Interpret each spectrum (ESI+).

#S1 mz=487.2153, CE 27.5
86.0970|2
263.1621|3
325.1619|100 = C15H26NaO6+
326.1653|2
487.2148|49 = precursor
-> Tentative composition C21H36NaO11+. Confidence 0.52.

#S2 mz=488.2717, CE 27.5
70.0659|4
72.0815|3
86.0971|100 = C5H12N+
141.0659|6 = C6H9N2O2+
159.0764|3
187.0713|5 = C7H11N2O4+
189.1235|6 = C8H17N2O3+
201.1232|3
227.1758|3
272.1605|2
300.1553|25 = C13H22N3O5+
326.2326|5 = C18H32NO4+
385.2443|3
413.2395|3
-> Tentative composition C21H38N5O8+. Confidence 0.71.

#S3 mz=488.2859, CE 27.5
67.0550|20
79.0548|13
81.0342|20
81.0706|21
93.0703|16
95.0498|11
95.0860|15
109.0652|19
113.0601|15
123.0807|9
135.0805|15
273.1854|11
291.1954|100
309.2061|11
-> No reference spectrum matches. Candidate ion formulas, none certain: C24H42NO9+ 0.53. Top candidate: [M+NH4]+ of C24H38O9. Assuming C24H42NO9+: fragments: 309.2061 C18H29O4+, 291.1954 C18H27O3+, 135.0805 C9H11O+, 123.0807 C8H11O+, 113.0601 C6H9O2+, 109.0652 C7H9O+, 95.0860 C7H11+, 95.0498 C6H7O+, 93.0703 C7H9+, 81.0706 C6H9+, 81.0342 C5H5O+, 79.0548 C6H7+, 67.0550 C5H7+.

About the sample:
Source given for the study: Pinellia ternata
Mass spectrometer: Q Exactive
Data set: Reference metabolome of Pinellia ternata, several tissues, redundant spectra removed
